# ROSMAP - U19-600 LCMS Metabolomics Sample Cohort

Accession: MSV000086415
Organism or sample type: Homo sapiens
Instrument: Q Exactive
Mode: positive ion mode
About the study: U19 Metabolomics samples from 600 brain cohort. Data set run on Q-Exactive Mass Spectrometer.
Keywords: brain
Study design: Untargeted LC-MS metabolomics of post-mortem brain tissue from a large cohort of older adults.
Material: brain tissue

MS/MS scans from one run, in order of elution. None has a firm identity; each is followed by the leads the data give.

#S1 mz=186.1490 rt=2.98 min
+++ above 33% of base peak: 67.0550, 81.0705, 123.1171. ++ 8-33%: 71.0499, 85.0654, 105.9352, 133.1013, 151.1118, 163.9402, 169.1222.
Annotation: C10H20NO2+; most likely C10H16O2 as [M+NH4]+. No structure assigned.
Peaks: m/z 169.1222 C10H17O2+ loss of NH3 | m/z 151.1118 C10H15O+ loss of H2O + NH3 | m/z 133.1013 C10H13+ loss of 2 H2O + NH3 | m/z 123.1171 C9H15+ loss of CH5NO2 | m/z 85.0654 C5H9O+ loss of C5H11NO | m/z 81.0705 C6H9+ loss of C4H11NO2 | m/z 71.0499 C4H7O+ loss of C6H13NO | m/z 67.0550 C5H7+ loss of C5H13NO2

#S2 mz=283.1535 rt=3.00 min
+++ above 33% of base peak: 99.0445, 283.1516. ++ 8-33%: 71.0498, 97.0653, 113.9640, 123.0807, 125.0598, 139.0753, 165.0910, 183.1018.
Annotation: Candidate ion formulas, none certain: C15H23O5+ (83% of fragment height). The first would be C15H22O5 as [M+H]+. If C15H23O5+: fragment formulas: 183.1018 C10H15O3+, 165.0910 C10H13O2+, 139.0753 C8H11O2+, 125.0598 C7H9O2+, 123.0807 C8H11O+, 99.0445 C5H7O2+, 97.0653 C6H9O+, 71.0498 C4H7O+.

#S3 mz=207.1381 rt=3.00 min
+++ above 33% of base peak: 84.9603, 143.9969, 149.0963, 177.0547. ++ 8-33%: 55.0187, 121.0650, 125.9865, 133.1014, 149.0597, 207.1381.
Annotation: Composition C13H19O2+; not identified further. Much of the strong signal is not assigned to this ion.

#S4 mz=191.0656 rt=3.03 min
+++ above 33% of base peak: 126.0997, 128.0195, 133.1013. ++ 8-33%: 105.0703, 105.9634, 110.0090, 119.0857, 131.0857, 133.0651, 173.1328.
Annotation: Fragments with one fitting formula: 131.0857 C10H11+, 105.0703 C8H9+.

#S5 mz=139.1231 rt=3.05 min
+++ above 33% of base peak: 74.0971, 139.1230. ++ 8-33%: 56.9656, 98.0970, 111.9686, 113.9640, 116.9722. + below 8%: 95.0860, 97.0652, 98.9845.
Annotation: Ion formula probably C8H15N2+. The call may need more than this one scan.
Peaks: m/z 139.1230 precursor | m/z 98.0970 C6H12N+ loss of C2H3N | m/z 95.0860 C7H11+ loss of CH4N2 | m/z 74.0971 C4H12N+ loss of C4H3N

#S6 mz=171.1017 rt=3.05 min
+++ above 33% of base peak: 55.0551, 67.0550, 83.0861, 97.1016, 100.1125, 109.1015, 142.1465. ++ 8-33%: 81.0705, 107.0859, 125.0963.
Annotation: C9H15O3+; most likely C9H14O3 as [M+H]+. No structure assigned.
Peaks: m/z 125.0963 C8H13O+ loss of CH2O2 | m/z 109.1015 C8H13+ loss of CH2O3 | m/z 107.0859 C8H11+ loss of CH2O2 + H2O | m/z 97.1016 C7H13+ loss of C2H2O3 | m/z 83.0861 C6H11+ loss of C3H4O3 | m/z 81.0705 C6H9+ loss of C3H6O3 | m/z 67.0550 C5H7+ loss of C4H8O3 | m/z 55.0551 C4H7+ loss of C5H8O3

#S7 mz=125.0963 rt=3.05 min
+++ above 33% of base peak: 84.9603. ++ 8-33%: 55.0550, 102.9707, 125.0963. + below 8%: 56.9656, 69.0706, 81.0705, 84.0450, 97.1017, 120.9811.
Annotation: C8H13O+; most likely C8H12O as [M+H]+. No structure assigned. Much of the strong signal is not assigned to this ion.

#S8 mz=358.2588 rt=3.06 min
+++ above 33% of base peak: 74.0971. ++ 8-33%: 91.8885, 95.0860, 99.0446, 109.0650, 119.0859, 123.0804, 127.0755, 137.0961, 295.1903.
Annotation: Ion formula probably C19H36NO5+.
Peaks: m/z 295.1903 C17H27O4+ loss of C2H9NO | m/z 137.0961 C9H13O+ | m/z 127.0755 C7H11O2+ | m/z 123.0804 C8H11O+ | m/z 119.0859 C9H11+ | m/z 109.0650 C7H9O+ | m/z 99.0446 C5H7O2+ | m/z 95.0860 C7H11+

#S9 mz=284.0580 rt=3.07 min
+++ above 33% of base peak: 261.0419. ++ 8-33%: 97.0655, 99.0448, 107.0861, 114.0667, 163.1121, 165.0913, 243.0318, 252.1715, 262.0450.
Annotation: Fragments with one fitting formula: 107.0861 C8H11+, 99.0448 C5H7O2+, 97.0655 C6H9O+.

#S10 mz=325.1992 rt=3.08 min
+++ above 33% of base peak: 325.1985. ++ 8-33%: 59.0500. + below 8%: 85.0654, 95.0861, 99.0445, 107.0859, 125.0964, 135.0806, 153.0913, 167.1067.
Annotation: Fragments with one fitting formula: 135.0806 C9H11O+, 125.0964 C8H13O+, 107.0859 C8H11+, 99.0445 C5H7O2+, 95.0861 C7H11+, 85.0654 C5H9O+.

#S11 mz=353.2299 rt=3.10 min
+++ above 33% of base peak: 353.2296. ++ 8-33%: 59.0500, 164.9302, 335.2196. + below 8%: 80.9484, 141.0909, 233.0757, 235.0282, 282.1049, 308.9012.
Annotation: Ion formula probably C18H34NaO5+. This scan alone may not settle the call.

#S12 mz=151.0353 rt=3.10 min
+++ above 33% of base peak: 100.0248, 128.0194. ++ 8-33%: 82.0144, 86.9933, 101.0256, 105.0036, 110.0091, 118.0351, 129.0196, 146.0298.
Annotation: Probably not a sample metabolite as such: magnesium adduct ion, MgC5H7N2O2+.

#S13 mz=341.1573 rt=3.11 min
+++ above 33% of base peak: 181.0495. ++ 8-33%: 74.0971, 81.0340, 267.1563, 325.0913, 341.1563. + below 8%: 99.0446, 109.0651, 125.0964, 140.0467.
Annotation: A weak lead: MG 12:2;O3, C15H26O7, [M+Na]+. This ion alone may not settle the call.
Peaks: m/z 341.1563 precursor | m/z 181.0495 C9H9O4+ loss of C6H17NaO3 | m/z 125.0964 C8H13O+ | m/z 109.0651 C7H9O+ | m/z 99.0446 C5H7O2+ | m/z 81.0340 C5H5O+

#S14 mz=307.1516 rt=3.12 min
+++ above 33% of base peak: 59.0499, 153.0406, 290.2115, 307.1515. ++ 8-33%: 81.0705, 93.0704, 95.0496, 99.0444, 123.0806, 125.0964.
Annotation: Ion formula probably C15H24NaO5+. This scan alone may not settle the call.
Peaks: m/z 307.1515 precursor | m/z 125.0964 C8H13O+ loss of C7H11NaO4 | m/z 123.0806 C8H11O+ loss of C7H13NaO4 | m/z 99.0444 C5H7O2+ | m/z 95.0496 C6H7O+ | m/z 93.0704 C7H9+ | m/z 81.0705 C6H9+ | m/z 59.0499 C3H7O+
Candidates for C15H24O5 [M+Na]+, with the chance of each: Dihydroartemisinin, CC1CCC2C(C)C(O)OC3OC4(C)CCC1C32OO4 (0.14) | Merulin B, (rel)-, CC1(C)CCC(=O)C2(C)OOC3CC12CCC3(O)CO (0.04) | none of these (0.82)

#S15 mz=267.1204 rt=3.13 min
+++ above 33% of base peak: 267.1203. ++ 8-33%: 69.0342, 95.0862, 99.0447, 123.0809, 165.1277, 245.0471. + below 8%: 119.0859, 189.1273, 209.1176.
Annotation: C12H20NaO5+; most likely C12H20O5 as [M+Na]+. No structure assigned.
Peaks: m/z 267.1203 precursor | m/z 209.1176 C12H17O3+ loss of H3NaO2 | m/z 165.1277 C11H17O+ loss of CH3NaO4 | m/z 123.0809 C8H11O+ loss of C4H9NaO4 | m/z 119.0859 C9H11+ loss of C3H9NaO5 | m/z 99.0447 C5H7O2+ loss of C7H13NaO3 | m/z 95.0862 C7H11+ loss of C5H9NaO5 | m/z 69.0342 C4H5O+ loss of C8H15NaO4
